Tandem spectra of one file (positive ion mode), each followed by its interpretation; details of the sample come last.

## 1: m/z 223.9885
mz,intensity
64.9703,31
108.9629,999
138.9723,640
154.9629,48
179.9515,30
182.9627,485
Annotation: Likely inorganic or metal-containing ion. (p = 0.80). Retention time: 32.8 min.

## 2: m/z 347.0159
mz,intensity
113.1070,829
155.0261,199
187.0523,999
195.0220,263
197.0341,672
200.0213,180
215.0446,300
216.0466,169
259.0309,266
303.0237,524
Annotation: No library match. No confident formula. Low-mass fragments fit 113.1070 C6H13N2+. Retention time: 32.9 min.

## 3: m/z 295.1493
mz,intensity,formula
44.0505,366,C2H6N+
70.0644,999,C4H8N+
72.0817,742,C4H10N+
84.0451,311,C4H6NO+
116.0719,213,C5H10NO2+
193.0971,321,C10H13N2O2+
214.1046,223,
232.1129,219,
242.0998,211,
260.1125,448,C11H18NO6+ (loss of H2O + NH3)
Annotation: Ion C11H23N2O7+, likely [M+H]+ of C11H22N2O7; structure open. A better scan would help confirm this. (p = 0.77). Retention time: 32.9 min.
Ranked candidates for C11H22N2O7 [M+H]+: NCCCC(NCC(=O)C(O)C(O)C(O)CO)C(=O)O (13%); NC(CCCNCC(=O)C(O)C(O)C(O)CO)C(=O)O (in silico) (5%); not listed (82%)

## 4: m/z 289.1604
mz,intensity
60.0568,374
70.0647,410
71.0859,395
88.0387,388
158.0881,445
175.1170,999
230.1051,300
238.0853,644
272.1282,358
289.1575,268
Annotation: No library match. No confident formula. Low-mass fragments fit 88.0387 C3H6NO2+, 71.0859 C5H11+, 70.0647 C4H8N+. Commonly read as 70.0647 (proline immonium), though other structures fit. Retention time: 33.0 min.

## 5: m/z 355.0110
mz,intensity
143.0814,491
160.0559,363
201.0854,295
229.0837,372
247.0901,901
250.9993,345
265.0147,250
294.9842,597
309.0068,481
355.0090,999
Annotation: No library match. No confident formula. Neutral losses: CH2O2 to 309.0068. Retention time: 33.1 min.

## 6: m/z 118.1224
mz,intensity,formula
44.0499,195,C2H6N+ (loss of C4H10O)
45.0343,135,C2H5O+ (loss of C4H11N)
46.0653,47,C2H8N+ (loss of C4H8O)
58.0654,853,C3H8N+ (loss of C3H8O)
59.0735,999,
72.0809,157,C4H10N+ (loss of C2H6O)
74.0967,64,C4H12N+ (loss of C2H4O)
100.1115,49,C6H14N+ (loss of H2O)
118.1202,36,
Annotation: Likely N,N-Diethylethanolamine, CCN(CC)CCO (C6H15NO, [M+H]+). (p = 0.80). Retention time: 33.2 min.
Ranked candidates for C6H15NO [M+H]+: N,N-Diethylethanolamine, CCN(CC)CCO (80%); not listed (20%)

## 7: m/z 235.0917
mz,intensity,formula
56.0499,481,C3H6N+
74.0602,118,C3H8NO+
86.0606,163,C4H8NO+
88.0394,108,C3H6NO2+
102.0542,999,C4H8NO2+
114.0532,61,
132.0645,480,C5H10NO3+
143.0818,47,C6H11N2O2+ (loss of C2H4O4)
160.0589,184,C6H10NO4+ (loss of C2H5NO2)
217.0771,38,
Annotation: [M+H]+ of C8H14N2O6; best candidate, uncertain: Ethylenediaminetriacetic acid, O=C(O)CNCCN(CC(=O)O)CC(=O)O. (p = 0.50). Retention time: 33.2 min.
Ranked candidates for C8H14N2O6 [M+H]+: Ethylenediaminetriacetic acid, O=C(O)CNCCN(CC(=O)O)CC(=O)O (50%); not listed (50%)

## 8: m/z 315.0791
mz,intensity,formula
165.0870,57,
182.0415,112,C6H9NNaO4+
209.0761,64,C6H13N2O6+
211.0562,72,
225.0720,52,
253.0668,132,
255.0451,84,C9H12NaO7+ (loss of CH4N2O)
257.0734,66,C8H14N2NaO6+ (loss of C2H2O2)
297.0557,39,
315.0781,999,precursor
Annotation: [M+Na]+ of C10H16N2O8; a weak lead is EDTA, O=C(O)CN(CCN(CC(=O)O)CC(=O)O)CC(=O)O or something close to it. A better scan would help confirm this. (p = 0.54). Retention time: 33.3 min.
Ranked candidates for C10H16N2O8 [M+Na]+: EDTA, O=C(O)CN(CCN(CC(=O)O)CC(=O)O)CC(=O)O (45%); not listed (55%)

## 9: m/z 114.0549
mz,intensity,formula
41.0391,30,
56.0502,999,C3H6N+ (loss of C2H2O2)
58.0293,167,C2H4NO+ (loss of C3H4O)
59.0132,119,C2H3O2+ (loss of C3H5N)
86.0604,191,C4H8NO+ (loss of CO)
Annotation: Ion C5H8NO2+, likely [M+H]+ of C5H7NO2; structure open. (p = 0.87). Retention time: 33.4 min.
Ranked candidates for C5H7NO2 [M+H]+: N-Methylsuccinimide, CN1C(=O)CCC1=O (18%); 2-ethylidene-1,3-oxazolidin-4-one, CC=C1NC(=O)CO1 (3%); not listed (79%)

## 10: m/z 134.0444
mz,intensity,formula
42.0345,999,C2H4N+ (loss of C2H4O4)
44.0410,38,
46.0395,41,
47.0387,45,
56.0496,45,C3H6N+ (loss of CH2O4)
57.0533,51,
60.0446,549,C2H6NO+ (loss of C2H2O3)
74.0596,61,
88.0396,215,C3H6NO2+ (loss of CH2O2)
89.0366,43,
Annotation: Likely Iminodiacetic acid, O=C(O)CNCC(=O)O (C4H7NO4, [M+H]+). (p = 0.74). Retention time: 33.5 min.
Ranked candidates for C4H7NO4 [M+H]+: Iminodiacetic acid, O=C(O)CNCC(=O)O (74%); not listed (26%)

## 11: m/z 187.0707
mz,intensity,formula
44.0515,51,
68.0472,51,
70.0647,32,C4H8N+
84.0683,36,
85.0758,131,C4H9N2+
97.0766,148,C5H9N2+ (loss of C2H2O4)
130.0510,109,C5H8NO3+ (loss of C2H3NO)
130.1554,55,
142.0723,58,
187.0702,999,precursor
Annotation: Best ion formula, uncertain: C7H11N2O4+. (p = 0.74). Retention time: 33.6 min.

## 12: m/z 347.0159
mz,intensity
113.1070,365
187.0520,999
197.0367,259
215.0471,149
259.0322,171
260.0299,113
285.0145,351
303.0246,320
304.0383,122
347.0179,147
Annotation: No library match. No confident formula. Neutral losses: CO2 to 303.0246. Low-mass fragments fit 113.1070 C6H13N2+. Retention time: 33.6 min.

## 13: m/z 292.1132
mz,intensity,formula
60.0448,31,
74.0606,52,C3H8NO+
86.0603,95,C4H8NO+
88.0395,105,C3H6NO2+
102.0550,36,
114.0547,153,C5H8NO2+
132.0654,999,C5H10NO3+
160.0602,881,C6H10NO4+
Annotation: [M+H]+ of C10H17N3O7; best candidate, uncertain: NC(=O)CN(CCN(CC(=O)O)CC(=O)O)CC(=O)O. (p = 0.51). Retention time: 33.7 min.
Ranked candidates for C10H17N3O7 [M+H]+: NC(=O)CN(CCN(CC(=O)O)CC(=O)O)CC(=O)O (51%); not listed (49%)

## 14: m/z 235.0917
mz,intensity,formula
56.0500,703,C3H6N+
60.0455,33,
86.0605,149,C4H8NO+
88.0392,41,C3H6NO2+
102.0550,999,C4H8NO2+
114.0543,137,C5H8NO2+
132.0654,295,C5H10NO3+
160.0603,233,C6H10NO4+ (loss of C2H5NO2)
189.0880,105,C7H13N2O4+ (loss of CH2O2)
Annotation: [M+H]+ of C8H14N2O6; best candidate, uncertain: Ethylenediaminetriacetic acid, O=C(O)CNCCN(CC(=O)O)CC(=O)O. (p = 0.50). Retention time: 33.8 min.
Ranked candidates for C8H14N2O6 [M+H]+: Ethylenediaminetriacetic acid, O=C(O)CNCCN(CC(=O)O)CC(=O)O (50%); not listed (50%)

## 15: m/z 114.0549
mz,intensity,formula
42.0345,45,C2H4N+ (loss of C3H4O2)
56.0501,999,C3H6N+ (loss of C2H2O2)
58.0294,132,C2H4NO+ (loss of C3H4O)
59.0131,89,C2H3O2+ (loss of C3H5N)
68.0493,30,
86.0603,118,C4H8NO+ (loss of CO)
Annotation: Ion C5H8NO2+, likely [M+H]+ of C5H7NO2; structure open. (p = 0.87). Retention time: 34.0 min.
Ranked candidates for C5H7NO2 [M+H]+: N-Methylsuccinimide, CN1C(=O)CCC1=O (18%); 2-ethylidene-1,3-oxazolidin-4-one, CC=C1NC(=O)CO1 (3%); not listed (79%)

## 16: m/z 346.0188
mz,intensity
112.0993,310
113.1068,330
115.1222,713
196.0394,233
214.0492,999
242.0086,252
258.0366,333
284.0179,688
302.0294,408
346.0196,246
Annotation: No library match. No confident formula. Neutral losses: CO2 to 302.0294. Low-mass fragments fit 115.1222 C6H15N2+, 113.1068 C6H13N2+. Retention time: 34.1 min.

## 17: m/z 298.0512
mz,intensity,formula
42.0346,177,C2H4N+
84.0435,204,C4H6NO+
92.0154,196,C2H6NOS+
122.0271,178,C3H8NO2S+
130.0483,316,C5H8NO3+
131.0455,520,C4H7N2O3+
162.0215,226,C5H8NO3S+
177.0317,999,C5H9N2O3S+
195.0136,180,C6H11O3S2+
235.0204,330,C7H11N2O3S2+ (loss of CH5NO2)
Annotation: [M+H]+ of C8H15N3O5S2; probably Cystinylglycine, NC(CSSCC(N)C(=O)NCC(=O)O)C(=O)O or a near isomer. A better scan would help confirm this. (p = 0.77). Retention time: 34.3 min.
Ranked candidates for C8H15N3O5S2 [M+H]+: Cystinylglycine, NC(CSSCC(N)C(=O)NCC(=O)O)C(=O)O (77%); NCC(=O)NC(CSSCC(N)C(=O)O)C(=O)O (4%); not listed (19%)

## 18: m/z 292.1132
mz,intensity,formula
60.0446,40,
74.0601,43,C3H8NO+
86.0602,102,C4H8NO+
88.0394,117,C3H6NO2+
102.0553,44,C4H8NO2+
114.0549,137,C5H8NO2+
132.0654,999,C5H10NO3+
160.0600,938,C6H10NO4+
Annotation: [M+H]+ of C10H17N3O7; best candidate, uncertain: NC(=O)CN(CCN(CC(=O)O)CC(=O)O)CC(=O)O. (p = 0.51). Retention time: 34.3 min.
Ranked candidates for C10H17N3O7 [M+H]+: NC(=O)CN(CCN(CC(=O)O)CC(=O)O)CC(=O)O (51%); not listed (49%)

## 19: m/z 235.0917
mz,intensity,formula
42.0345,47,C2H4N+
56.0501,700,C3H6N+
60.0452,59,C2H6NO+
86.0606,62,C4H8NO+
88.0387,54,C3H6NO2+
102.0552,999,C4H8NO2+
114.0551,65,C5H8NO2+
132.0652,478,C5H10NO3+
160.0602,233,C6H10NO4+ (loss of C2H5NO2)
189.0831,93,
Annotation: [M+H]+ of C8H14N2O6; best candidate, uncertain: Ethylenediaminetriacetic acid, O=C(O)CNCCN(CC(=O)O)CC(=O)O. Class: Carboxylic acids and derivatives. (p = 0.50). Retention time: 34.4 min.
Ranked candidates for C8H14N2O6 [M+H]+: Ethylenediaminetriacetic acid, O=C(O)CNCCN(CC(=O)O)CC(=O)O (50%); not listed (50%)

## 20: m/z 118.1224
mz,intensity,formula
44.0504,182,C2H6N+ (loss of C4H10O)
45.0343,137,C2H5O+ (loss of C4H11N)
58.0652,720,C3H8N+ (loss of C3H8O)
59.0734,999,
72.0813,137,C4H10N+ (loss of C2H6O)
74.0971,84,C4H12N+ (loss of C2H4O)
100.0751,31,
100.1123,156,C6H14N+ (loss of H2O)
118.1225,42,precursor
Annotation: Likely N,N-Diethylethanolamine, CCN(CC)CCO (C6H15NO, [M+H]+). Class: Organonitrogen compounds. (p = 0.80). Retention time: 34.5 min.
Ranked candidates for C6H15NO [M+H]+: N,N-Diethylethanolamine, CCN(CC)CCO (80%); not listed (20%)

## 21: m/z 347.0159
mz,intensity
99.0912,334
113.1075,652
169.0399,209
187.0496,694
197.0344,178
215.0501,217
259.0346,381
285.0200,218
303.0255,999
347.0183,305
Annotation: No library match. No confident formula. Neutral losses: CO2 to 303.0255. Low-mass fragments fit 113.1075 C6H13N2+, 99.0912 C5H11N2+. Retention time: 34.5 min.

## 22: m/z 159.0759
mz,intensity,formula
42.0341,213,C2H4N+
56.0500,999,C3H6N+
58.0303,162,
60.0443,373,C2H6NO+ (loss of C4H5NO2)
74.0607,341,C3H8NO+ (loss of C3H3NO2)
84.0689,235,
86.0599,593,C4H8NO+ (loss of C2H3NO2)
102.0553,280,C4H8NO2+ (loss of C2H3NO)
129.0649,965,C5H9N2O2+ (loss of CH2O)
132.0654,245,C5H10NO3+ (loss of HCN)
Annotation: Ion C6H11N2O3+, likely [M+H]+ of C6H10N2O3; structure open. (p = 0.86). Retention time: 34.5 min.

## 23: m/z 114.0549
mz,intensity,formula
41.0393,53,C3H5+ (loss of C2H3NO2)
42.0347,57,C2H4N+ (loss of C3H4O2)
56.0499,999,C3H6N+ (loss of C2H2O2)
58.0290,132,C2H4NO+ (loss of C3H4O)
59.0131,172,C2H3O2+ (loss of C3H5N)
86.0602,203,C4H8NO+ (loss of CO)
Annotation: Ion C5H8NO2+, likely [M+H]+ of C5H7NO2; structure open. (p = 0.87). Retention time: 34.5 min.
Ranked candidates for C5H7NO2 [M+H]+: N-Methylsuccinimide, CN1C(=O)CCC1=O (18%); 2-ethylidene-1,3-oxazolidin-4-one, CC=C1NC(=O)CO1 (3%); not listed (79%)

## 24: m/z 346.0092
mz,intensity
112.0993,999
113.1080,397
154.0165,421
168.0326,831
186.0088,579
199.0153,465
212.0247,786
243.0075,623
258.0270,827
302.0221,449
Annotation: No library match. Formula candidates: C9H13KN3O7S+ 0.10. Low-mass fragments fit 113.1080 C6H13N2+. Retention time: 34.7 min.

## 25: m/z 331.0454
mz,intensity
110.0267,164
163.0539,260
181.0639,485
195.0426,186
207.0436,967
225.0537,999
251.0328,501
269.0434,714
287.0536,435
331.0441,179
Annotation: Probably not a sample metabolite as such: calcium adduct ion, CaC10H15N2O8+. (p = 0.79). Retention time: 34.8 min.

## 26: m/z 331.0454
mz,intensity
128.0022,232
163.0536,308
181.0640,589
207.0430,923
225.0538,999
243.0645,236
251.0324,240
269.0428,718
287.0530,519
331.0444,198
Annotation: Probably not a sample metabolite as such: calcium adduct ion, CaC10H15N2O8+. (p = 0.79). Retention time: 34.8 min.

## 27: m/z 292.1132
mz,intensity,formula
74.0606,59,C3H8NO+
86.0603,106,C4H8NO+
88.0396,93,C3H6NO2+
102.0548,51,C4H8NO2+
114.0547,118,C5H8NO2+
132.0653,999,C5H10NO3+
160.0600,911,C6H10NO4+
Annotation: [M+H]+ of C10H17N3O7; best candidate, uncertain: NC(=O)CN(CCN(CC(=O)O)CC(=O)O)CC(=O)O. Class: Carboxylic acids and derivatives. (p = 0.51). Retention time: 34.9 min.
Ranked candidates for C10H17N3O7 [M+H]+: NC(=O)CN(CCN(CC(=O)O)CC(=O)O)CC(=O)O (51%); not listed (49%)

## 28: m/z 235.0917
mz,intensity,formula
56.0499,593,C3H6N+
74.0607,155,C3H8NO+
86.0600,156,C4H8NO+
88.0391,122,C3H6NO2+
102.0553,999,C4H8NO2+
114.0546,107,C5H8NO2+
132.0654,605,C5H10NO3+
160.0608,225,C6H10NO4+ (loss of C2H5NO2)
189.0842,56,
Annotation: [M+H]+ of C8H14N2O6; a weak lead is Ethylenediaminetriacetic acid, O=C(O)CNCCN(CC(=O)O)CC(=O)O or something close to it. Class: Carboxylic acids and derivatives. (p = 0.51). Retention time: 35.0 min.
Ranked candidates for C8H14N2O6 [M+H]+: Ethylenediaminetriacetic acid, O=C(O)CNCCN(CC(=O)O)CC(=O)O (41%); not listed (59%)

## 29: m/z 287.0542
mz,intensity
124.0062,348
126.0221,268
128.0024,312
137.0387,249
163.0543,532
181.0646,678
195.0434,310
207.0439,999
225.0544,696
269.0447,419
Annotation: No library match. Formula candidates: C7H15N2O8S+ 0.11; C9H12N4O5P+ 0.09. Neutral losses: H2O to 269.0447. Retention time: 35.0 min.

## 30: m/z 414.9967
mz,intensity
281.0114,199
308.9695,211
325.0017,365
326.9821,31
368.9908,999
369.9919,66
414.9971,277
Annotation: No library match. Formula candidates: C15H12ClN2O8S+ 0.09. Neutral losses: CH2O2 to 368.9908. Retention time: 35.1 min.

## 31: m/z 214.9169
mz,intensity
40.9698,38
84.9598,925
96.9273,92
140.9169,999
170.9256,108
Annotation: Likely inorganic or metal-containing ion. (p = 0.80). Retention time: 35.1 min.

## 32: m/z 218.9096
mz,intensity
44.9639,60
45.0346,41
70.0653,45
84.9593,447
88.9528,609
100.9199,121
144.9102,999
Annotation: Likely inorganic or metal-containing ion. (p = 0.80). Retention time: 35.3 min.

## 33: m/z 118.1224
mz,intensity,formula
44.0503,249,C2H6N+ (loss of C4H10O)
45.0338,111,C2H5O+ (loss of C4H11N)
46.0654,35,
58.0657,640,C3H8N+ (loss of C3H8O)
59.0733,999,
72.0811,214,C4H10N+ (loss of C2H6O)
100.1120,112,C6H14N+ (loss of H2O)
118.1229,88,precursor
Annotation: Likely N,N-Diethylethanolamine, CCN(CC)CCO (C6H15NO, [M+H]+). (p = 0.80). Retention time: 35.4 min.
Ranked candidates for C6H15NO [M+H]+: N,N-Diethylethanolamine, CCN(CC)CCO (80%); not listed (20%)

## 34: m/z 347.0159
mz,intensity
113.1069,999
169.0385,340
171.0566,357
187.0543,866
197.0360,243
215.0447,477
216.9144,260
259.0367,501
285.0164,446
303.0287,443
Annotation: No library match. Formula candidates: C9H14N2NaO7P2+ 0.10. Neutral losses: CO2 to 303.0287. Low-mass fragments fit 113.1069 C6H13N2+. Retention time: 35.5 min.

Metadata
Species: Homo sapiens
Acquired on: 6545 Q-TOF LC/MS
Title: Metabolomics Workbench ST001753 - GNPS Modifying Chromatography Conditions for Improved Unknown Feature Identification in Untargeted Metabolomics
